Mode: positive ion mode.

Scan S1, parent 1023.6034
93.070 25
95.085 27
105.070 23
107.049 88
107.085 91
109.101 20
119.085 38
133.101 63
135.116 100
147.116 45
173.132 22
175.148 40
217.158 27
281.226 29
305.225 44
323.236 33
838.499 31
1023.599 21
By mass alone: 173.132 C13H17+, 135.116 C10H15+, 119.085 C9H11+, 109.101 C8H13+, 107.085 C8H11+, 107.049 C7H7O+, 105.070 C8H9+, 95.085 C7H11+, 93.070 C7H9+. RT = 8.4 min

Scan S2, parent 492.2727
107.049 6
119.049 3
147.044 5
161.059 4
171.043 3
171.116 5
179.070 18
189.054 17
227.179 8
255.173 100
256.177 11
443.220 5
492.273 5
Tentative composition C30H38NO5+. RT = 8.4 min.
Fragment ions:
- 492.273 C30H38NO5+ (precursor)
- 443.220 C29H31O4+ (CH7NO lost)
- 255.173 C18H23O+
- 227.179 C17H23+
- 189.054 C11H9O3+
- 179.070 C10H11O3+
- 171.116 C13H15+
- 147.044 C9H7O2+
- 107.049 C7H7O+

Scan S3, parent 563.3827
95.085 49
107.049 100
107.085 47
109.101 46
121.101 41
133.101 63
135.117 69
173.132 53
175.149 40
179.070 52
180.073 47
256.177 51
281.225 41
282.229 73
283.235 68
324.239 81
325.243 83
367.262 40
By mass alone: 173.132 C13H17+, 135.117 C10H15+, 109.101 C8H13+, 107.085 C8H11+, 107.049 C7H7O+, 95.085 C7H11+. RT = 8.4 min

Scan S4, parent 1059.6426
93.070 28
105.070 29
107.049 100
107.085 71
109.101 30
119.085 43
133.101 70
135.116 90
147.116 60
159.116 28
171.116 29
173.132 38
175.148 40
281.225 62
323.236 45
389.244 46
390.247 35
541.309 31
By mass alone: 173.132 C13H17+, 171.116 C13H15+, 159.116 C12H15+, 135.116 C10H15+, 119.085 C9H11+, 109.101 C8H13+, 107.085 C8H11+, 107.049 C7H7O+, 105.070 C8H9+, 93.070 C7H9+. RT = 8.4 min

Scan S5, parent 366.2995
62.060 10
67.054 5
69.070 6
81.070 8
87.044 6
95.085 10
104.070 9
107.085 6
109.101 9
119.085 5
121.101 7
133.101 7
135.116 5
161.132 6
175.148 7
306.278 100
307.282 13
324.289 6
Likely formula C22H39NO3 ([M+H]+, ion C22H40NO3+). Class: Fatty Acyls. RT = 8.4 min.
Fragment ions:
- 324.289 C20H38NO2+ (C2H2O lost)
- 306.278 C20H36NO+ (C2H4O2 lost)
- 175.148 C13H19+ (C9H21NO3 lost)
- 161.132 C12H17+
- 135.116 C10H15+
- 119.085 C9H11+
- 109.101 C8H13+
- 107.085 C8H11+
- 104.070 C4H10NO2+
- 95.085 C7H11+
- 87.044 C4H7O2+
- 81.070 C6H9+
- 69.070 C5H9+
- 67.054 C5H7+
- 62.060 C2H8NO+
Chance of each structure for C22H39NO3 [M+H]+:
- CCCCCC=CCC=CCCCCCCCC(=O)NCCOC(C)=O (in silico) (22%)
- other (78%)

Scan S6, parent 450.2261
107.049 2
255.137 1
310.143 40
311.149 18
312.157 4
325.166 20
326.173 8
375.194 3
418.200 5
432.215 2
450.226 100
Tentative composition C27H32NO5+. RT = 8.4 min.
Fragment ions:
- 450.226 C27H32NO5+ (precursor)
- 432.215 C27H30NO4+ (H2O lost)
- 418.200 C26H28NO4+ (CH4O lost)
- 375.194 C25H27O3+ (C2H5NO2 lost)
- 325.166 C20H23NO3+•
- 310.143 C19H20NO3+ (C8H12O2 lost)
- 107.049 C7H7O+

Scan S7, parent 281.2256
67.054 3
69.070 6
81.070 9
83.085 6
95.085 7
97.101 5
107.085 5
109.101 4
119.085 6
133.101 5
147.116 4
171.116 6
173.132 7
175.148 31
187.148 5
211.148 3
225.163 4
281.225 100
Tentative composition C21H29+. RT = 8.4 min.
Fragment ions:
- 281.225 C21H29+ (precursor)
- 225.163 C17H21+ (C4H8 lost)
- 211.148 C16H19+ (C5H10 lost)
- 187.148 C14H19+ (C7H10 lost)
- 175.148 C13H19+ (C8H10 lost)
- 173.132 C13H17+ (C8H12 lost)
- 171.116 C13H15+ (C8H14 lost)
- 119.085 C9H11+ (C12H18 lost)
- 109.101 C8H13+ (C13H16 lost)
- 107.085 C8H11+ (C13H18 lost)
- 97.101 C7H13+ (C14H16 lost)
- 95.085 C7H11+ (C14H18 lost)
- 83.085 C6H11+ (C15H18 lost)
- 81.070 C6H9+
- 69.070 C5H9+
- 67.054 C5H7+

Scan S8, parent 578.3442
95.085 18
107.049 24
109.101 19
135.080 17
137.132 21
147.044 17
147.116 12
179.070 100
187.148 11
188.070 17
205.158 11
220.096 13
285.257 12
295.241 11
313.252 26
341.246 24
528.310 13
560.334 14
Tentative composition C35H48NO6+. This ion alone may not settle the call. RT = 8.4 min.
Fragment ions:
- 560.334 C35H46NO5+ (H2O lost)
- 528.310 C34H42NO4+ (CH6O2 lost)
- 341.246 C23H33O2+
- 313.252 C22H33O+
- 295.241 C22H31+
- 285.257 C21H33+
- 220.096 C12H14NO3+
- 205.158 C14H21O+
- 188.070 C11H10NO2+
- 187.148 C14H19+
- 179.070 C10H11O3+
- 147.044 C9H7O2+
- 137.132 C10H17+
- 135.080 C9H11O+
- 109.101 C8H13+
- 107.049 C7H7O+
- 95.085 C7H11+

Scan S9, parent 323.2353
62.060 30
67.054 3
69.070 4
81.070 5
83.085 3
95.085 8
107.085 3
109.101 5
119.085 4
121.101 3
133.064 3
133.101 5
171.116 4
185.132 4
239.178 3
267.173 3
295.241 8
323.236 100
Tentative composition C23H31O+. Possibly formed in the source. RT = 8.4 min.
Fragment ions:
- 323.236 C23H31O+ (precursor)
- 295.241 C22H31+ (CO lost)
- 267.173 C19H23O+ (C4H8 lost)
- 239.178 C18H23+ (C5H8O lost)
- 185.132 C14H17+ (C9H14O lost)
- 171.116 C13H15+ (C10H16O lost)
- 133.064 C9H9O+ (C14H22 lost)
- 119.085 C9H11+
- 109.101 C8H13+
- 107.085 C8H11+
- 95.085 C7H11+
- 83.085 C6H11+
- 81.070 C6H9+
- 69.070 C5H9+
- 67.054 C5H7+

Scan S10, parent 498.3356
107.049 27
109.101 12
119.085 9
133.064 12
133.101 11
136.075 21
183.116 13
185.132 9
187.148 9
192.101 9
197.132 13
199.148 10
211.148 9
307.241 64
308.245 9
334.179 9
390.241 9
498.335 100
Ranked ion formulas (unconfirmed): C34H44NO2+ 0.77. If C34H44NO2+: fragment formulas: 390.241 C26H32NO2+, 334.179 C22H24NO2+, 307.241 C23H31+, 211.148 C16H19+, 199.148 C15H19+, 197.132 C15H17+, 192.101 C11H14NO2+, 187.148 C14H19+, 185.132 C14H17+, 183.116 C14H15+, 136.075 C8H10NO+, 133.064 C9H9O+, 119.085 C9H11+, 109.101 C8H13+, 107.049 C7H7O+. RT = 8.4 min

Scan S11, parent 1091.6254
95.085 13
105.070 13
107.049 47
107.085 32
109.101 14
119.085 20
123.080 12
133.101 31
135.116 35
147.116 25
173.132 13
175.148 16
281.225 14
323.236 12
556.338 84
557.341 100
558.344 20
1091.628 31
By mass alone: 173.132 C13H17+, 135.116 C10H15+, 123.080 C8H11O+, 119.085 C9H11+, 109.101 C8H13+, 107.085 C8H11+, 107.049 C7H7O+, 105.070 C8H9+, 95.085 C7H11+. RT = 8.4 min

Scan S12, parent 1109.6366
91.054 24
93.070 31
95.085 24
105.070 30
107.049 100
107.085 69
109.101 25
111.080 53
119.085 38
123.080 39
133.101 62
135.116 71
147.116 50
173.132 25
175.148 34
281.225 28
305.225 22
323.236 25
By mass alone: 173.132 C13H17+, 135.116 C10H15+, 123.080 C8H11O+, 119.085 C9H11+, 111.080 C7H11O+, 109.101 C8H13+, 107.085 C8H11+, 107.049 C7H7O+, 105.070 C8H9+, 95.085 C7H11+, 93.070 C7H9+, 91.054 C7H7+. Commonly read as 91.054 (benzyl or tropylium), though other structures fit. RT = 8.5 min

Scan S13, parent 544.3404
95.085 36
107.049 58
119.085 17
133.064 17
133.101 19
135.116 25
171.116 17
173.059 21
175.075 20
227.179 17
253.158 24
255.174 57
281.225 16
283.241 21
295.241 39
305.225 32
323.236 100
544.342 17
Ranked ion formulas (unconfirmed): C35H46NO4+ 0.75. If C35H46NO4+: peaks explained: 323.236 C23H31O+, 305.225 C23H29+, 295.241 C22H31+, 283.241 C21H31+, 281.225 C21H29+, 255.174 C18H23O+, 253.158 C18H21O+, 227.179 C17H23+, 175.075 C11H11O2+, 173.059 C11H9O2+, 171.116 C13H15+, 135.116 C10H15+, 133.064 C9H9O+, 119.085 C9H11+, 107.049 C7H7O+, 95.085 C7H11+. RT = 8.5 min

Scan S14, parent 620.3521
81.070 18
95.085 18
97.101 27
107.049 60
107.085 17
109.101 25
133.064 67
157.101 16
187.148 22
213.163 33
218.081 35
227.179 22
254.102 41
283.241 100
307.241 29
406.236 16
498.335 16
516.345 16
Ranked ion formulas (unconfirmed): C32H50N3O9+ 0.48. By mass alone: 157.101 C12H13+, 109.101 C8H13+, 107.085 C8H11+, 107.049 C7H7O+, 97.101 C7H13+, 95.085 C7H11+, 81.070 C6H9+. RT = 8.5 min

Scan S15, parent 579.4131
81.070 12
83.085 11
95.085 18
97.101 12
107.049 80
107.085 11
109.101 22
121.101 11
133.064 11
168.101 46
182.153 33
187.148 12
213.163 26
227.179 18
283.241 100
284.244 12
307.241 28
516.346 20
Ranked ion formulas (unconfirmed): C36H55N2O4+ 0.41. By mass alone: 109.101 C8H13+, 107.085 C8H11+, 107.049 C7H7O+, 97.101 C7H13+, 95.085 C7H11+, 83.085 C6H11+, 81.070 C6H9+. RT = 8.5 min

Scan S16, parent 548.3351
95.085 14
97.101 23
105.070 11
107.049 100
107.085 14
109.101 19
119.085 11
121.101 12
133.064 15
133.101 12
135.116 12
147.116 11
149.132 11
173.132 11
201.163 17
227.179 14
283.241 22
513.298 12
Tentative composition C34H46NO5+. This ion alone may not settle the call. RT = 8.5 min.
Fragment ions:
- 513.298 C34H41O4+ (H2O + NH3 lost)
- 283.241 C21H31+
- 227.179 C17H23+
- 201.163 C15H21+
- 173.132 C13H17+
- 149.132 C11H17+
- 135.116 C10H15+
- 133.064 C9H9O+
- 119.085 C9H11+
- 109.101 C8H13+
- 107.085 C8H11+
- 107.049 C7H7O+
- 105.070 C8H9+
- 97.101 C7H13+
- 95.085 C7H11+

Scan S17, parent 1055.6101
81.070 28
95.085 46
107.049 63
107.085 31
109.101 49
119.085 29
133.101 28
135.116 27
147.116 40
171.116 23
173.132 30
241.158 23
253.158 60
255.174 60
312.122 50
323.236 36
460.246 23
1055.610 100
Likely formula C34H41NO4 ([2M+H]+, ion C68H83N2O8+). This ion alone may not settle the call. RT = 8.5 min.
Fragment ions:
- 1055.610 C68H83N2O8+ (precursor)
- 460.246 C29H34NO4+
- 323.236 C23H31O+
- 312.122 C18H18NO4+
- 255.174 C18H23O+
- 253.158 C18H21O+
- 241.158 C17H21O+
- 173.132 C13H17+
- 171.116 C13H15+
- 135.116 C10H15+
- 119.085 C9H11+
- 109.101 C8H13+
- 107.085 C8H11+
- 107.049 C7H7O+
- 95.085 C7H11+
- 81.070 C6H9+

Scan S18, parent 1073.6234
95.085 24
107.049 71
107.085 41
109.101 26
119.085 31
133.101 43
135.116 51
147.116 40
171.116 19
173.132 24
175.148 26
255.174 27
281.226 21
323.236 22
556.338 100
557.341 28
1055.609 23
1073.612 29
By mass alone: 173.132 C13H17+, 171.116 C13H15+, 135.116 C10H15+, 119.085 C9H11+, 109.101 C8H13+, 107.085 C8H11+, 107.049 C7H7O+, 95.085 C7H11+. RT = 8.5 min

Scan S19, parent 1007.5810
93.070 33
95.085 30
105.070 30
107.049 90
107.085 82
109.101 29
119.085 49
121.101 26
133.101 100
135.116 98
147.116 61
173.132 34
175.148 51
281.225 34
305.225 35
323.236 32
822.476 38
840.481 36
By mass alone: 173.132 C13H17+, 135.116 C10H15+, 119.085 C9H11+, 109.101 C8H13+, 107.085 C8H11+, 107.049 C7H7O+, 105.070 C8H9+, 95.085 C7H11+, 93.070 C7H9+. RT = 8.5 min

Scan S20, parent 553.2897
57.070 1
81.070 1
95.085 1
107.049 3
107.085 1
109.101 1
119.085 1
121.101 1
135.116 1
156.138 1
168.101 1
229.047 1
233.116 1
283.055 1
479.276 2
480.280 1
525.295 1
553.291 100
Losses from the precursor: CO to 525.295. By mass alone: 156.138 C9H18NO+, 135.116 C10H15+, 119.085 C9H11+, 109.101 C8H13+, 107.085 C8H11+, 107.049 C7H7O+, 95.085 C7H11+, 81.070 C6H9+, 57.070 C4H9+. RT = 8.5 min

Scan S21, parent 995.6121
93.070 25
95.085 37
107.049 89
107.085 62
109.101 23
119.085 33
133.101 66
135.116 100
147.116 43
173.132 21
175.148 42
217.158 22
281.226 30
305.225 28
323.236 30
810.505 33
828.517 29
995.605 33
By mass alone: 173.132 C13H17+, 135.116 C10H15+, 119.085 C9H11+, 109.101 C8H13+, 107.085 C8H11+, 107.049 C7H7O+, 95.085 C7H11+, 93.070 C7H9+. RT = 8.6 min

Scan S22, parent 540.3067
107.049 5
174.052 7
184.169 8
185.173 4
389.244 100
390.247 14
Tentative composition C33H43NNaO4+. This ion alone may not settle the call. RT = 8.6 min.
Fragment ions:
- 389.244 C25H34NaO2+ (C8H9NO2 lost)
- 184.169 C11H22NO+
- 174.052 C8H9NNaO2+
- 107.049 C7H7O+

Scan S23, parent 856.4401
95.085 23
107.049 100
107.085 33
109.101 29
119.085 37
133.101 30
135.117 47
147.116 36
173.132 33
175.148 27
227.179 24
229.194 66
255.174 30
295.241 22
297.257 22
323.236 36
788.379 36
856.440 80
Losses from the precursor: C5H8 to 788.379. By mass alone: 173.132 C13H17+, 135.117 C10H15+, 119.085 C9H11+, 109.101 C8H13+, 107.085 C8H11+, 107.049 C7H7O+, 95.085 C7H11+. RT = 8.6 min

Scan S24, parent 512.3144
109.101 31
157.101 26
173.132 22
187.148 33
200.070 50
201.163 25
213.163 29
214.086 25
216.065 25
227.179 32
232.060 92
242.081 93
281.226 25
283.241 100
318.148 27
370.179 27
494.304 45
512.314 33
Tentative composition C34H42NO3+. RT = 8.6 min.
Fragment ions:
- 512.314 C34H42NO3+ (precursor)
- 494.304 C34H40NO2+ (H2O lost)
- 370.179 C25H24NO2+ (C9H18O lost)
- 318.148 C21H20NO2+ (C13H22O lost)
- 283.241 C21H31+
- 281.226 C21H29+
- 242.081 C14H12NO3+
- 227.179 C17H23+
- 216.065 C12H10NO3+
- 214.086 C13H12NO2+
- 213.163 C16H21+
- 201.163 C15H21+
- 200.070 C12H10NO2+
- 187.148 C14H19+
- 173.132 C13H17+
- 157.101 C12H13+
- 109.101 C8H13+

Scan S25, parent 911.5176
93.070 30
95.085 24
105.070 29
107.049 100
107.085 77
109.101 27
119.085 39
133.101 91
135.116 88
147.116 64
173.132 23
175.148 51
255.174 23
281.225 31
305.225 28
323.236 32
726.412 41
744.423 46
By mass alone: 173.132 C13H17+, 135.116 C10H15+, 119.085 C9H11+, 109.101 C8H13+, 107.085 C8H11+, 107.049 C7H7O+, 105.070 C8H9+, 95.085 C7H11+, 93.070 C7H9+. RT = 8.6 min

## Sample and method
Species: Alternaria
Acquired on: Q Exactive
This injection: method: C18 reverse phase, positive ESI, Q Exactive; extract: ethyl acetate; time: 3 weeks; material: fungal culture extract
Dataset: Chemical and Genetic Fungal Diversity
MassIVE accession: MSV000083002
